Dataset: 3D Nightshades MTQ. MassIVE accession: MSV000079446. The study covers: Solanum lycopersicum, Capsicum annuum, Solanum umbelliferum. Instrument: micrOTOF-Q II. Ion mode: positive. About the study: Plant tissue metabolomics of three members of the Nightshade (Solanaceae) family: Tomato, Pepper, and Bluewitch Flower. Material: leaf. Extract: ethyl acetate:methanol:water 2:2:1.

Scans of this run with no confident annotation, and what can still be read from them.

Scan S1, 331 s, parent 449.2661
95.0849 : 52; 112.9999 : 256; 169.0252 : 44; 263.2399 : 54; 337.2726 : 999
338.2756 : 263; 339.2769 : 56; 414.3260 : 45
Tentatively CCCCCC=CCC=CCCCCCCCC(=O)OCC(O)COP(=O)(O)OC or a related isomer (C22H41O7P, [M+H]+). Likely class: Glycerophospholipids.
Chance of each structure for C22H41O7P [M+H]+: CCCCCC=CCC=CCCCCCCCC(=O)OCC(O)COP(=O)(O)OC, p=0.59; CCCCCC=CCC=CCCCCCCCC(=O)OC(CO)COP(=O)(O)OC (in silico), p=0.04; something else, p=0.37
Peak assignments: 95.0849: C7H11+; 112.9999: CH6O4P+; 169.0252: C4H10O5P+; 337.2726: C21H37O3+

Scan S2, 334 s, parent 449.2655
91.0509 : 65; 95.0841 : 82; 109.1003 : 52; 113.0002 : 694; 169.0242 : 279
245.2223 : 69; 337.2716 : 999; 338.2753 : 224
Tentatively CCCCCC=CCC=CCCCCCCCC(=O)OCC(O)COP(=O)(O)OC or a related isomer (C22H41O7P, [M+H]+). Likely class: Glycerophospholipids.
Chance of each structure for C22H41O7P [M+H]+: CCCCCC=CCC=CCCCCCCCC(=O)OCC(O)COP(=O)(O)OC, p=0.58; CCCCCC=CCC=CCCCCCCCC(=O)OC(CO)COP(=O)(O)OC (in silico), p=0.04; something else, p=0.38
Peak assignments: 95.0841: C7H11+; 109.1003: C8H13+; 113.0002: CH6O4P+; 169.0242: C4H10O5P+; 337.2716: C21H37O3+

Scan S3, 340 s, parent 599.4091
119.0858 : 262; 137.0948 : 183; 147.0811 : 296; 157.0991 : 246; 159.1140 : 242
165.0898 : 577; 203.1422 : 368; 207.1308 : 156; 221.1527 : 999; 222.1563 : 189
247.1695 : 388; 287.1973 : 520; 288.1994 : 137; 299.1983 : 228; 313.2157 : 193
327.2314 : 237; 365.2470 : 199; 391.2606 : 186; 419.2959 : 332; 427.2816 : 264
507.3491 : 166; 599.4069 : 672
Ion formula probably C40H55O4+. Likely class: Prenol lipids.
Peak assignments: 119.0858: C9H11+; 137.0948: C9H13O+; 147.0811: C10H11O+; 157.0991: C12H13+; 165.0898: C10H13O2+; 203.1422: C14H19O+; 221.1527: C14H21O2+; 247.1695: C16H23O2+; 287.1973: C19H27O2+; 299.1983: C20H27O2+; 313.2157: C21H29O2+; 327.2314: C22H31O2+; 365.2470: C25H33O2+; 391.2606: C27H35O2+; 419.2959: C29H39O2+; 427.2816: C27H39O4+; 507.3491: C33H47O4+ (C7H8 lost); 599.4069: precursor

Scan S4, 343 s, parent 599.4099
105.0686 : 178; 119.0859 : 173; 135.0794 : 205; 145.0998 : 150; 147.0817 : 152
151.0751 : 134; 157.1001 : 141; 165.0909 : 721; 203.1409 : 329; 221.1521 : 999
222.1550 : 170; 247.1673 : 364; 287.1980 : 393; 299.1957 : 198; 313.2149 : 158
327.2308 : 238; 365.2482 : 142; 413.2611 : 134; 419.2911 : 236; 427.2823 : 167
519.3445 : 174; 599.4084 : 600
Ion formula probably C40H55O4+. Likely class: Prenol lipids.
Peak assignments: 105.0686: C8H9+; 119.0859: C9H11+; 135.0794: C9H11O+; 145.0998: C11H13+; 147.0817: C10H11O+; 151.0751: C9H11O2+; 157.1001: C12H13+; 165.0909: C10H13O2+; 203.1409: C14H19O+; 221.1521: C14H21O2+; 247.1673: C16H23O2+; 287.1980: C19H27O2+; 313.2149: C21H29O2+; 327.2308: C22H31O2+; 365.2482: C25H33O2+; 419.2911: C29H39O2+; 427.2823: C27H39O4+; 519.3445: C34H47O4+ (C6H8 lost); 599.4084: precursor

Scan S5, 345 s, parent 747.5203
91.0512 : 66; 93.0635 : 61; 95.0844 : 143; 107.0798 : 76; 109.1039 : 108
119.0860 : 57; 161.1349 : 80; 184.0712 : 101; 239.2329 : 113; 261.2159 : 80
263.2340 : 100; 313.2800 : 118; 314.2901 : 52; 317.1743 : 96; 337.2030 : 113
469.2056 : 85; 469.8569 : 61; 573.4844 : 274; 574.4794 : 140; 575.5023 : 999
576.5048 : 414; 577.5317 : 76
Ion C40H76O10P+, likely [M+H]+ of C40H75O10P; structure open. Likely class: Glycerophospholipids.
Peak assignments: 95.0844: C7H11+; 119.0860: C9H11+; 263.2340: C18H31O+; 573.4844: C37H65O4+; 575.5023: C37H67O4+

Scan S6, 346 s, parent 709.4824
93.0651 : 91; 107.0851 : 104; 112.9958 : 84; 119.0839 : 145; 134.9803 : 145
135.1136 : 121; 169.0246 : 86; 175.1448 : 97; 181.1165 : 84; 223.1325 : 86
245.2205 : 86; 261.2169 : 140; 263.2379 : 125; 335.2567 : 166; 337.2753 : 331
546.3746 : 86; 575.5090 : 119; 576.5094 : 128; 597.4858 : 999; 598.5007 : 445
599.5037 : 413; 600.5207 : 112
Ion C40H70O8P+, likely [M+H]+ of C40H69O8P; structure open.
Chance of each structure for C40H69O8P [M+H]+: CCC=CCC=CCC=CCCCCCCCC(=O)OC(COC(=O)CCCCCCCC=CCC=CCCCCC)COP(=O)(O)OC, p=0.22; CCC=CCC=CCC=CCCCCCCCCCC(=O)OC(COC(=O)CCCCCCCC=CCC=CCCC)COP(=O)(O)OC, p=0.15; CCC=CCC=CCC=CCC=CCCCCCCCCC(=O)OC(COC(=O)CCCCCCCC=CCCCC)COP(=O)(O)OC, p=0.08; CCC=CCC=CCC=CCC=CCCCCC(=O)OC(COC(=O)CCCCCCCC=CCCCCCCCC)COP(=O)(O)OC, p=0.06; CCC=CCC=CCC=CCC=CCCCCCCC(=O)OC(COC(=O)CCCCCCCC=CCCCCCC)COP(=O)(O)OC, p=0.05; something else, p=0.44
Peak assignments: 107.0851: C8H11+; 119.0839: C9H11+; 169.0246: C4H10O5P+; 223.1325: C13H19O3+; 263.2379: C18H31O+; 335.2567: C21H35O3+; 337.2753: C21H37O3+; 597.4858: C39H65O4+; 599.5037: C39H67O4+

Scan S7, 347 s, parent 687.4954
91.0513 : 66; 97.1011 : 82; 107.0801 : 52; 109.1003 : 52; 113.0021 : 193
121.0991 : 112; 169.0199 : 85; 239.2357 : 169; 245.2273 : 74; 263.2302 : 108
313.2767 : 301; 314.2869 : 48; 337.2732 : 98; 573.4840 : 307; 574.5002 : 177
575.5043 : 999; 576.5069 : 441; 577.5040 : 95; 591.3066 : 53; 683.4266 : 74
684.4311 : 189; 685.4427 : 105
Tentatively CCCCCC=CCC=CCCCCCCCC(=O)OC(COC(=O)CCCCCCCCCCCCCCC)COP(=O)(O)OC or a related isomer (C38H71O8P, [M+H]+). Likely class: Glycerophospholipids.
Chance of each structure for C38H71O8P [M+H]+: CCCCCC=CCC=CCCCCCCCC(=O)OC(COC(=O)CCCCCCCCCCCCCCC)COP(=O)(O)OC, p=0.58; CCCCCC=CCC=CCCCCCCCC(=O)OCC(COP(=O)(O)OC)OC(=O)CCCCCCCCCCCCCCC (in silico), p=0.04; something else, p=0.38
Peak assignments: 97.1011: C7H13+; 109.1003: C8H13+; 121.0991: C9H13+; 239.2357: C16H31O+; 245.2273: C18H29+; 337.2732: C21H37O3+; 575.5043: C37H67O4+

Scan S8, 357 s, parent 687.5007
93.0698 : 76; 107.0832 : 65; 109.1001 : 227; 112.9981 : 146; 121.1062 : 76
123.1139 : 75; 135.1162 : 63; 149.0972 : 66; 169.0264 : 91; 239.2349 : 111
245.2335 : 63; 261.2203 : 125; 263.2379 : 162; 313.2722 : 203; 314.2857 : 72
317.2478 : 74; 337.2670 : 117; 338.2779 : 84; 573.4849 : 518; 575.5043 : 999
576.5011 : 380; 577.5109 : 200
Tentatively CCCCCC=CCC=CCCCCCCCC(=O)OC(COC(=O)CCCCCCCCCCCCCCC)COP(=O)(O)OC or a related isomer (C38H71O8P, [M+H]+). Likely class: Glycerophospholipids.
Chance of each structure for C38H71O8P [M+H]+: CCCCCC=CCC=CCCCCCCCC(=O)OC(COC(=O)CCCCCCCCCCCCCCC)COP(=O)(O)OC, p=0.59; CCCCCC=CCC=CCCCCCCCC(=O)OCC(COP(=O)(O)OC)OC(=O)CCCCCCCCCCCCCCC (in silico), p=0.04; something else, p=0.37
Peak assignments: 93.0698: C7H9+; 107.0832: C8H11+; 109.1001: C8H13+; 112.9981: CH6O4P+; 135.1162: C10H15+; 149.0972: C10H13O+; 239.2349: C16H31O+; 261.2203: C18H29O+; 263.2379: C18H31O+; 313.2722: C19H37O3+; 317.2478: C21H33O2+; 573.4849: C37H65O4+; 575.5043: C37H67O4+

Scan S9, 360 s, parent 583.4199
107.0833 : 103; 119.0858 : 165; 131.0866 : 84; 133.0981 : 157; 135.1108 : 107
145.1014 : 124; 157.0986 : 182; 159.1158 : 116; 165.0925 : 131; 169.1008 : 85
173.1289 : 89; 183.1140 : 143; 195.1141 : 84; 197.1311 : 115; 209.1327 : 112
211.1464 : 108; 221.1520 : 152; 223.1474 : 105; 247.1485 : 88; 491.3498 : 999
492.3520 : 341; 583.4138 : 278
Ion formula probably C40H55O3+.
Chance of each structure for C40H54O3 [M+H]+: Cyclodiadinoxanthin, CC(C#CC1=C(C)CC(O)CC1(C)C)=CC=CC(C)=CC=CC=C(C)C=CC=C(C)C=CC12OC(CC1(C)C)CC2(C)O, p=0.09; Adonixanthin, CC(C=CC=C(C)C=CC1=C(C)CC(O)CC1(C)C)=CC=CC=C(C)C=CC=C(C)C=CC1=C(C)C(=O)C(O)CC1(C)C, p=0.08; CC(C#CC1=C(C)CC(O)CC1(C)C)=CC=CC(C)=CC=CC=C(C)C=CC=C(C)C=CC(=O)C1(C)CC(O)CC1(C)C (in silico), p=0.05; something else, p=0.78
Peak assignments: 107.0833: C8H11+; 119.0858: C9H11+; 131.0866: C10H11+; 145.1014: C11H13+; 159.1158: C12H15+; 169.1008: C13H13+; 183.1140: C14H15+; 195.1141: C15H15+; 197.1311: C15H17+; 209.1327: C16H17+; 211.1464: C16H19+; 221.1520: C14H21O2+; 223.1474: C17H19+; 247.1485: C19H19+; 491.3498: C33H47O3+ (C7H8 lost); 583.4138: precursor

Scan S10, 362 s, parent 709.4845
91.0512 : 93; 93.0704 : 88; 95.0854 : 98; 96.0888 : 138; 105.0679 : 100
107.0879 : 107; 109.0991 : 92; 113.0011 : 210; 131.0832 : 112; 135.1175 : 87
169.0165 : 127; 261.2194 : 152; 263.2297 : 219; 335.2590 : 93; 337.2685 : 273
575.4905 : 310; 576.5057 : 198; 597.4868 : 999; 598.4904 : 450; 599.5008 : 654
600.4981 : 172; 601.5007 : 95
Ion formula probably C40H70O8P+.
Chance of each structure for C40H69O8P [M+H]+: CCC=CCC=CCC=CCCCCCCCC(=O)OC(COC(=O)CCCCCCCC=CCC=CCCCCC)COP(=O)(O)OC, p=0.14; CCC=CCC=CCC=CCCCCCCCCCC(=O)OC(COC(=O)CCCCCCCC=CCC=CCCC)COP(=O)(O)OC, p=0.05; CCC=CCC=CCC=CCC=CCCCCCCCCC(=O)OC(COC(=O)CCCCCCCC=CCCCC)COP(=O)(O)OC, p=0.04; CCC=CCC=CCC=CCC=CCCCCC(=O)OC(COC(=O)CCCCCCCC=CCCCCCCCC)COP(=O)(O)OC, p=0.03; something else, p=0.74
Peak assignments: 93.0704: C7H9+; 95.0854: C7H11+; 105.0679: C8H9+; 109.0991: C8H13+; 113.0011: CH6O4P+; 131.0832: C10H11+; 135.1175: C10H15+; 261.2194: C18H29O+; 335.2590: C21H35O3+; 337.2685: C21H37O3+; 597.4868: C39H65O4+; 599.5008: C39H67O4+

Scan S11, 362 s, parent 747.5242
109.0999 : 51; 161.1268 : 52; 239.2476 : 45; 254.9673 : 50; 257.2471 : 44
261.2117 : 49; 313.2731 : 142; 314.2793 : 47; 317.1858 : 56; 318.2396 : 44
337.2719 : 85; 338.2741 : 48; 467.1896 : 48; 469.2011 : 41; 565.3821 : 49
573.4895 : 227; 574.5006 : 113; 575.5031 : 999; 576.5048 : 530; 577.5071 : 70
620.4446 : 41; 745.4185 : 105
Ion C40H76O10P+, likely [M+H]+ of C40H75O10P; structure open. Likely class: Glycerophospholipids. This scan alone may not settle the call.
Peak assignments: 109.0999: C8H13+; 257.2471: C16H33O2+; 313.2731: C19H37O3+; 337.2719: C21H37O3+; 565.3821: C29H58O8P+; 573.4895: C37H65O4+; 575.5031: C37H67O4+

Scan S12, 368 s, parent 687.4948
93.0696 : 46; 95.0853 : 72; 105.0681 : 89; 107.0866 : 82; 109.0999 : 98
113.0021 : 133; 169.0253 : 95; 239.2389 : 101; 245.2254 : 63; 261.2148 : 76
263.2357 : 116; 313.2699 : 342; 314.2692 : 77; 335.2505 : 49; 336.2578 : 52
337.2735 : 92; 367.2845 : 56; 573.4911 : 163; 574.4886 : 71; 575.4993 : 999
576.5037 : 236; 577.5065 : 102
Tentatively CCCCCC=CCC=CCCCCCCCC(=O)OC(COC(=O)CCCCCCCCCCCCCCC)COP(=O)(O)OC or a related isomer (C38H71O8P, [M+H]+). Likely class: Glycerophospholipids.
Chance of each structure for C38H71O8P [M+H]+: CCCCCC=CCC=CCCCCCCCC(=O)OC(COC(=O)CCCCCCCCCCCCCCC)COP(=O)(O)OC, p=0.60; CCCCCC=CCC=CCCCCCCCC(=O)OCC(COP(=O)(O)OC)OC(=O)CCCCCCCCCCCCCCC (in silico), p=0.04; something else, p=0.36
Peak assignments: 93.0696: C7H9+; 95.0853: C7H11+; 105.0681: C8H9+; 107.0866: C8H11+; 109.0999: C8H13+; 169.0253: C4H10O5P+; 245.2254: C18H29+; 263.2357: C18H31O+; 313.2699: C19H37O3+; 337.2735: C21H37O3+; 367.2845: C22H39O4+; 573.4911: C37H65O4+

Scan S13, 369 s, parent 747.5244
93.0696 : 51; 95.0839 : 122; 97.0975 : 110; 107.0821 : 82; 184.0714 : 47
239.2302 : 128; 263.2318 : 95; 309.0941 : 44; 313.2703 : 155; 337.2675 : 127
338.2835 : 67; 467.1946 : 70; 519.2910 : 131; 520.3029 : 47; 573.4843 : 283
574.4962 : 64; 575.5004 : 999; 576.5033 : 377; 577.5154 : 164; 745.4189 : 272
Ion C40H76O10P+, likely [M+H]+ of C40H75O10P; structure open. Likely class: Glycerophospholipids. This scan alone may not settle the call.
Peak assignments: 93.0696: C7H9+; 95.0839: C7H11+; 313.2703: C19H37O3+; 573.4843: C37H65O4+; 575.5004: C37H67O4+

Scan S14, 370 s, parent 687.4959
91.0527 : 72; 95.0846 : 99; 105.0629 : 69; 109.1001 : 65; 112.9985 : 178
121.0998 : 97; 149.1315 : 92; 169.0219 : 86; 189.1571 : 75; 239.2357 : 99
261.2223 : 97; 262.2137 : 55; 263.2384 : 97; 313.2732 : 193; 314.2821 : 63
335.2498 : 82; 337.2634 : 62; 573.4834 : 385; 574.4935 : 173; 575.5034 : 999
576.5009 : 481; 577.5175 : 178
Tentatively CCCCCC=CCC=CCCCCCCCC(=O)OC(COC(=O)CCCCCCCCCCCCCCC)COP(=O)(O)OC or a related isomer (C38H71O8P, [M+H]+). Likely class: Glycerophospholipids.
Chance of each structure for C38H71O8P [M+H]+: CCCCCC=CCC=CCCCCCCCC(=O)OC(COC(=O)CCCCCCCCCCCCCCC)COP(=O)(O)OC, p=0.60; CCCCCC=CCC=CCCCCCCCC(=O)OCC(COP(=O)(O)OC)OC(=O)CCCCCCCCCCCCCCC (in silico), p=0.04; something else, p=0.36
Peak assignments: 91.0527: C7H7+; 95.0846: C7H11+; 109.1001: C8H13+; 112.9985: CH6O4P+; 121.0998: C9H13+; 149.1315: C11H17+; 239.2357: C16H31O+; 261.2223: C18H29O+; 263.2384: C18H31O+; 313.2732: C19H37O3+; 575.5034: C37H67O4+; 577.5175: C37H69O4+

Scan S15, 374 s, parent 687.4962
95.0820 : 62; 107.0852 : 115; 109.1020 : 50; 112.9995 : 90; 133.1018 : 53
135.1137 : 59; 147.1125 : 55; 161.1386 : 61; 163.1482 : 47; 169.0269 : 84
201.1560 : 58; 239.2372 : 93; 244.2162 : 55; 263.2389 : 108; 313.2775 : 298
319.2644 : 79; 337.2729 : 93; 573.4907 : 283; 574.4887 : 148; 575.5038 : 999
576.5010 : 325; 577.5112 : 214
Tentatively CCCCCC=CCC=CCCCCCCCC(=O)OC(COC(=O)CCCCCCCCCCCCCCC)COP(=O)(O)OC or a related isomer (C38H71O8P, [M+H]+). Likely class: Glycerophospholipids.
Chance of each structure for C38H71O8P [M+H]+: CCCCCC=CCC=CCCCCCCCC(=O)OC(COC(=O)CCCCCCCCCCCCCCC)COP(=O)(O)OC, p=0.60; CCCCCC=CCC=CCCCCCCCC(=O)OCC(COP(=O)(O)OC)OC(=O)CCCCCCCCCCCCCCC (in silico), p=0.04; something else, p=0.36
Peak assignments: 107.0852: C8H11+; 109.1020: C8H13+; 112.9995: CH6O4P+; 133.1018: C10H13+; 163.1482: C12H19+; 239.2372: C16H31O+; 263.2389: C18H31O+; 319.2644: C21H35O2+; 337.2729: C21H37O3+; 573.4907: C37H65O4+; 575.5038: C37H67O4+

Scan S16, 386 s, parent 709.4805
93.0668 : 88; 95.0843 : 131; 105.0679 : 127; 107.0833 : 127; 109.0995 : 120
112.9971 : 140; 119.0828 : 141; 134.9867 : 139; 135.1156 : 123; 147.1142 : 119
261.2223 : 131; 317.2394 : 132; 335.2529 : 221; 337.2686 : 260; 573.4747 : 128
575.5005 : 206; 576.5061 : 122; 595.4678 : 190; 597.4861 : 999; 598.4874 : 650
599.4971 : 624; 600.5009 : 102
Tentatively CCC=CCC=CCC=CCCCCCCCC(=O)OC(COC(=O)CCCCCCCC=CCC=CCCCCC)COP(=O)(O)OC or a related isomer (C40H69O8P, [M+H]+). This scan alone may not settle the call.
Chance of each structure for C40H69O8P [M+H]+: CCC=CCC=CCC=CCCCCCCCC(=O)OC(COC(=O)CCCCCCCC=CCC=CCCCCC)COP(=O)(O)OC, p=0.59; something else, p=0.41
Peak assignments: 95.0843: C7H11+; 105.0679: C8H9+; 107.0833: C8H11+; 109.0995: C8H13+; 135.1156: C10H15+; 261.2223: C18H29O+; 335.2529: C21H35O3+; 337.2686: C21H37O3+; 575.5005: C37H67O4+; 597.4861: C39H65O4+

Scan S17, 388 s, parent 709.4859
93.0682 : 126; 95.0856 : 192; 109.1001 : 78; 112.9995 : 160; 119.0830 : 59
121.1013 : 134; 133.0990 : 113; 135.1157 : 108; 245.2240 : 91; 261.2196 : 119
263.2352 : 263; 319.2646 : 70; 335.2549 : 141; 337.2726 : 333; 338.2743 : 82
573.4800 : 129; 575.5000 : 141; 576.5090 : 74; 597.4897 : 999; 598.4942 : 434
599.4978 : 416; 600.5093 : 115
Ion C38H71NaO8P+, likely [M+Na]+ of C38H71O8P; structure open. This ion alone may not settle the call.
Peak assignments: 95.0856: C7H11+; 121.1013: C9H13+; 319.2646: C21H35O2+; 599.4978: C37H68NaO4+

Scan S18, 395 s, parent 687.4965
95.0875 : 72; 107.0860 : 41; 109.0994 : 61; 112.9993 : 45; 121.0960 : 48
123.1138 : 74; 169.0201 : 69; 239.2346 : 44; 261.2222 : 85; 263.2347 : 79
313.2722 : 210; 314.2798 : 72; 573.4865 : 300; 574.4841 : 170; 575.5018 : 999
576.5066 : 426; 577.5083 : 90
Tentatively CCCCCC=CCC=CCCCCCCCC(=O)OC(COC(=O)CCCCCCCCCCCCCCC)COP(=O)(O)OC or a related isomer (C38H71O8P, [M+H]+). Likely class: Glycerophospholipids.
Chance of each structure for C38H71O8P [M+H]+: CCCCCC=CCC=CCCCCCCCC(=O)OC(COC(=O)CCCCCCCCCCCCCCC)COP(=O)(O)OC, p=0.60; CCCCCC=CCC=CCCCCCCCC(=O)OCC(COP(=O)(O)OC)OC(=O)CCCCCCCCCCCCCCC (in silico), p=0.04; something else, p=0.36
Peak assignments: 107.0860: C8H11+; 109.0994: C8H13+; 112.9993: CH6O4P+; 239.2346: C16H31O+; 261.2222: C18H29O+; 263.2347: C18H31O+; 313.2722: C19H37O3+; 573.4865: C37H65O4+; 575.5018: C37H67O4+

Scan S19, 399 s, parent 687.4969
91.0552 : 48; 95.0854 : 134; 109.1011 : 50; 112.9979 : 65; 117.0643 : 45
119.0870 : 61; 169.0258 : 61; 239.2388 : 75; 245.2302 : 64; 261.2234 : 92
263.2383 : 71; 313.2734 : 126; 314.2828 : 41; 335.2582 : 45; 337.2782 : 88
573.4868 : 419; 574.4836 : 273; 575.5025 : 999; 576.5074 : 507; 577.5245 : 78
Tentatively CCCCCC=CCC=CCCCCCCCC(=O)OC(COC(=O)CCCCCCCCCCCCCCC)COP(=O)(O)OC or a related isomer (C38H71O8P, [M+H]+). Likely class: Glycerophospholipids.
Chance of each structure for C38H71O8P [M+H]+: CCCCCC=CCC=CCCCCCCCC(=O)OC(COC(=O)CCCCCCCCCCCCCCC)COP(=O)(O)OC, p=0.60; CCCCCC=CCC=CCCCCCCCC(=O)OCC(COP(=O)(O)OC)OC(=O)CCCCCCCCCCCCCCC (in silico), p=0.04; something else, p=0.36
Peak assignments: 91.0552: C7H7+; 95.0854: C7H11+; 109.1011: C8H13+; 112.9979: CH6O4P+; 239.2388: C16H31O+; 263.2383: C18H31O+; 313.2734: C19H37O3+; 335.2582: C21H35O3+; 573.4868: C37H65O4+; 575.5025: C37H67O4+

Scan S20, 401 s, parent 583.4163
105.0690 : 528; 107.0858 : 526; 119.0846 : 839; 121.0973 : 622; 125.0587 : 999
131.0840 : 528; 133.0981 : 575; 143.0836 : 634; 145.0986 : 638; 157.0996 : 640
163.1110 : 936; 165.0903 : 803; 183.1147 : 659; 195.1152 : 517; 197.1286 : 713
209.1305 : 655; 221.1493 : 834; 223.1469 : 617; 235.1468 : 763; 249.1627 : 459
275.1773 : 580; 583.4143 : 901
Ion formula probably C40H55O3+.
Peak assignments: 105.0690: C8H9+; 107.0858: C8H11+; 119.0846: C9H11+; 125.0587: C7H9O2+; 131.0840: C10H11+; 143.0836: C11H11+; 157.0996: C12H13+; 163.1110: C11H15O+; 165.0903: C10H13O2+; 183.1147: C14H15+; 195.1152: C15H15+; 209.1305: C16H17+; 223.1469: C17H19+; 235.1468: C18H19+; 249.1627: C19H21+; 275.1773: C21H23+; 583.4143: precursor

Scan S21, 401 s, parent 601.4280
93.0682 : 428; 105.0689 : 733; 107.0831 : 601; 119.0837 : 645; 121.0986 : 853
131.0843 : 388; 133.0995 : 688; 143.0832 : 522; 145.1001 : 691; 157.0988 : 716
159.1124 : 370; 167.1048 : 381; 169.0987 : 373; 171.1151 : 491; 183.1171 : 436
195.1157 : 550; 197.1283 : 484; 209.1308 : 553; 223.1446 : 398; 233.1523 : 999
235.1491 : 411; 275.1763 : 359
Ion formula probably C40H57O4+. Likely class: Prenol lipids.
Chance of each structure for C40H56O4 [M+H]+: 9'-cis-neoxanthin, CC(C=C=C1C(C)(C)CC(O)CC1(C)O)=CC=CC(C)=CC=CC=C(C)C=CC=C(C)C=CC12OC1(C)CC(O)CC2(C)C, p=0.07; violaxanthin, CC(C=CC=C(C)C=CC12OC1(C)CC(O)CC2(C)C)=CC=CC=C(C)C=CC=C(C)C=CC12OC1(C)CC(O)CC2(C)C, p=0.06; Nostoxanthin, CC(C=CC=C(C)C=CC1=C(C)CC(O)C(O)C1(C)C)=CC=CC=C(C)C=CC=C(C)C=CC1=C(C)CC(O)C(O)C1(C)C, p=0.04; something else, p=0.83
Peak assignments: 93.0682: C7H9+; 105.0689: C8H9+; 119.0837: C9H11+; 131.0843: C10H11+; 133.0995: C10H13+; 143.0832: C11H11+; 145.1001: C11H13+; 157.0988: C12H13+; 167.1048: C10H15O2+; 169.0987: C13H13+; 171.1151: C13H15+; 183.1171: C14H15+; 195.1157: C15H15+; 209.1308: C16H17+; 223.1446: C17H19+; 233.1523: C15H21O2+; 235.1491: C18H19+; 275.1763: C21H23+

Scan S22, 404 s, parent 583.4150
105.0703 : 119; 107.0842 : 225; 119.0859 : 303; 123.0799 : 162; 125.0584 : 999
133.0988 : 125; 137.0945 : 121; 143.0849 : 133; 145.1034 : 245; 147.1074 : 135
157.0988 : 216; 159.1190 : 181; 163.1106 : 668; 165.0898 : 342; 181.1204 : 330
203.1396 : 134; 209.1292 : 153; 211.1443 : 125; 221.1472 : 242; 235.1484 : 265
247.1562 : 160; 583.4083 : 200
Ion formula probably C40H55O3+.
Chance of each structure for C40H54O3 [M+H]+: Adonixanthin, CC(C=CC=C(C)C=CC1=C(C)CC(O)CC1(C)C)=CC=CC=C(C)C=CC=C(C)C=CC1=C(C)C(=O)C(O)CC1(C)C, p=0.22; fritschiellaxanthin, CC(C=CC=C(C)C=CC1=C(C)C(=O)C(O)CC1(C)C)=CC=CC=C(C)C=CC=C(C)C=CC1C(C)=CC(O)CC1(C)C, p=0.08; 7,8-Didehydrodeepoxysalmoxanthin/ Gobiusxanthin, CC(C#CC1=C(C)CC(O)CC1(C)C)=CC=CC(C)=CC=CC=C(C)C=CC=C(C)C=CC1(O)C(C)=CC(O)CC1(C)C, p=0.03; Capsanthone, CC(C=CC=C(C)C=CC(=O)C1(C)CC(=O)CC1(C)C)=CC=CC=C(C)C=CC=C(C)C=CC1=C(C)CC(O)CC1(C)C, p=0.03; something else, p=0.64
Peak assignments: 105.0703: C8H9+; 107.0842: C8H11+; 119.0859: C9H11+; 123.0799: C8H11O+; 125.0584: C7H9O2+; 133.0988: C10H13+; 137.0945: C9H13O+; 143.0849: C11H11+; 157.0988: C12H13+; 163.1106: C11H15O+; 165.0898: C10H13O2+; 181.1204: C11H17O2+; 209.1292: C16H17+; 235.1484: C18H19+; 583.4083: precursor
